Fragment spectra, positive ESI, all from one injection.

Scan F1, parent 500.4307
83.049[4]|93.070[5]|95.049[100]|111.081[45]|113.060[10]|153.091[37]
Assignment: Candidate ion formulas, none certain: C29H58NO5+, score 0.77. If C29H58NO5+: assigned ions: 153.091 C9H13O2+, 113.060 C6H9O2+, 111.081 C7H11O+, 95.049 C6H7O+. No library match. Retention time: 6.3 min.

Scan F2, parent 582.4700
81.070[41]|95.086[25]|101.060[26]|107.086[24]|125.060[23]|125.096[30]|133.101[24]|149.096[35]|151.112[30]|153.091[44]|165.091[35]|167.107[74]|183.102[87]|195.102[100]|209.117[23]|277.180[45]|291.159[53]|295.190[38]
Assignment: Small ions: 107.086 C8H11+, 95.086 C7H11+, 81.070 C6H9+. Candidate ion formulas, none certain: C34H64NO6+, score 0.34. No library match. Retention time: 6.3 min.

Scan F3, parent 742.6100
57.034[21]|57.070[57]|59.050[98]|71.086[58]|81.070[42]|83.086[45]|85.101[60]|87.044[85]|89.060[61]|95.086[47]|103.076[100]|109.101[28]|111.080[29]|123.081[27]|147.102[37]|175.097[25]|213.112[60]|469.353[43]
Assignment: Small ions: 89.060 C4H9O2+, 87.044 C4H7O2+, 85.101 C6H13+, 71.086 C5H11+, 59.050 C3H7O+. Often a marker: 89.060 (polyethylene glycol unit); isomers are possible. No formula scored well. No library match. Retention time: 6.3 min.

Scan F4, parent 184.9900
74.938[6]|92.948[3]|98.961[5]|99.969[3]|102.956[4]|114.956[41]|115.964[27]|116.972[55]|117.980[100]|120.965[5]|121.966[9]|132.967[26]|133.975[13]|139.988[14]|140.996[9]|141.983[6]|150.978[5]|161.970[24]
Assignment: Reads as inorganic or metal-containing ion. Retention time: 6.4 min.

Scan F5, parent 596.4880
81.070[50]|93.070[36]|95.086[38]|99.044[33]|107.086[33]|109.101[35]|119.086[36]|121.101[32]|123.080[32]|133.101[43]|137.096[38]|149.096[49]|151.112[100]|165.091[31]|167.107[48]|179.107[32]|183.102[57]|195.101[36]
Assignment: Likely formula C35H62O6 ([M+NH4]+, ion C35H66NO6+). A better scan would help confirm this. Retention time: 6.4 min.

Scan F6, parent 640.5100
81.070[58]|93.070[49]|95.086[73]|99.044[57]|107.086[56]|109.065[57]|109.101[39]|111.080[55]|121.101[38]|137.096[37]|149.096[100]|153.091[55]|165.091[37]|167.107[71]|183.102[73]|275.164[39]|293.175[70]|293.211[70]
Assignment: Small ions: 109.101 C8H13+, 107.086 C8H11+, 95.086 C7H11+, 93.070 C7H9+, 81.070 C6H9+. No formula scored well. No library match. Retention time: 6.4 min.

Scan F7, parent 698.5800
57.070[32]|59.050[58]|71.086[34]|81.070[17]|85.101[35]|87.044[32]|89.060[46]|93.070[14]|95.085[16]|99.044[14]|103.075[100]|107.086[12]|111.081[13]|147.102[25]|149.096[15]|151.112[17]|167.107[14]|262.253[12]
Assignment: Fragments: 103.075 C5H11O2+, 87.044 C4H7O2+, 85.101 C6H13+, 71.086 C5H11+, 59.050 C3H7O+, 57.070 C4H9+. Ion formula probably C37H80NO10+. Retention time: 6.4 min.
Structure candidates for C37H76O10 [M+NH4]+, most likely first: CCCCCCCCCCCCCCCCCCOCCOCCOCCOCCOCCOCCOCCOCCOCCOC 38% | other 62%

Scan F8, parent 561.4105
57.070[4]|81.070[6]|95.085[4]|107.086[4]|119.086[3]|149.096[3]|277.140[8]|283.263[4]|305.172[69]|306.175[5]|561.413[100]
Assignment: Ion formula probably C32H58NaO6+. A better scan would help confirm this. Retention time: 6.4 min.

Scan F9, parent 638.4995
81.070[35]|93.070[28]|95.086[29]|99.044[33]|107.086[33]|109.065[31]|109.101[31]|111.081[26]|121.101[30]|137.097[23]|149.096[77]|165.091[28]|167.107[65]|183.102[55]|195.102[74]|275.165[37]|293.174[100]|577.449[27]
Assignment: Fragments: 293.174 C17H25O4+, 149.096 C10H13O+. Ion formula probably C37H68NO7+. Retention time: 6.4 min.

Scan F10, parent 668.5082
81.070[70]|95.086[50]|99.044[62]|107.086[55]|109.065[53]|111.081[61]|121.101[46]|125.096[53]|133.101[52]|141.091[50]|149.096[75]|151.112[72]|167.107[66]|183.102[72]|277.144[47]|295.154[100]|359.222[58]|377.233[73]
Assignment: Assigned ions: 295.154 C16H23O5+, 183.102 C10H15O3+, 151.112 C10H15O+, 149.096 C10H13O+. Ion formula probably C38H70NO8+. Retention time: 6.4 min.

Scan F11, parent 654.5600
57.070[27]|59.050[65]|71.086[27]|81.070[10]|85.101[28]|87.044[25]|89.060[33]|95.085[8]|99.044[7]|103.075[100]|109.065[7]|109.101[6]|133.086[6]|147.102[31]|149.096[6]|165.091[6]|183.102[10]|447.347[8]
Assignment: Small ions: 89.060 C4H9O2+, 85.101 C6H13+, 71.086 C5H11+, 59.050 C3H7O+, 57.070 C4H9+. Often a marker: 89.060 (polyethylene glycol unit); isomers are possible. No formula scored well. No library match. Retention time: 6.4 min.

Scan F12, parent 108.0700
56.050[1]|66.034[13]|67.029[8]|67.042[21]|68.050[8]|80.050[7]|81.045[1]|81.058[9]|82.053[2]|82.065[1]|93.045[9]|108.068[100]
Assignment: Small ions: 93.045 C5H5N2+, 80.050 C5H6N+, 68.050 C4H6N+, 67.029 C3H3N2+, 66.034 C4H4N+. No formula scored well. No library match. Retention time: 6.4 min.

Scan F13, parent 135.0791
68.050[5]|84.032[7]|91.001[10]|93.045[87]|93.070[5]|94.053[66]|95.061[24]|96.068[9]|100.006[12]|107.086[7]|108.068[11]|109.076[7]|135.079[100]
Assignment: Mass differences fit HCN to 108.068. Small ions: 107.086 C8H11+, 95.061 C5H7N2+, 93.070 C7H9+, 93.045 C5H5N2+, 68.050 C4H6N+. No formula scored well. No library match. Retention time: 6.4 min.

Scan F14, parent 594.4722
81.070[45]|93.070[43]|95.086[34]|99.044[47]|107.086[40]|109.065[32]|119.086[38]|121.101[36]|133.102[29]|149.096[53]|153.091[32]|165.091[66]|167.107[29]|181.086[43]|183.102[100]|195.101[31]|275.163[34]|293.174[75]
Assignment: Likely formula C35H60O6 ([M+NH4]+, ion C35H64NO6+). A better scan would help confirm this. Retention time: 6.4 min.

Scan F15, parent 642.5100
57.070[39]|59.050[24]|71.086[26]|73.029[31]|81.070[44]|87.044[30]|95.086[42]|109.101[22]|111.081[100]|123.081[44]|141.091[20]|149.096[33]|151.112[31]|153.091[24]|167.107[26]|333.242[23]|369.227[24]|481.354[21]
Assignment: Small ions: 149.096 C10H13O+, 95.086 C7H11+, 81.070 C6H9+, 73.029 C3H5O2+, 57.070 C4H9+. No formula scored well. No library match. Retention time: 6.4 min.

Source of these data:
Sample origin: Homo sapiens
Acquired on: Q Exactive
Sample: extract: ethanol-water (9:1); material: vagina; clinical group: healthy; method: C18 positive ESI, Q Exactive
Data set: Amerindians UrbanizationGradient
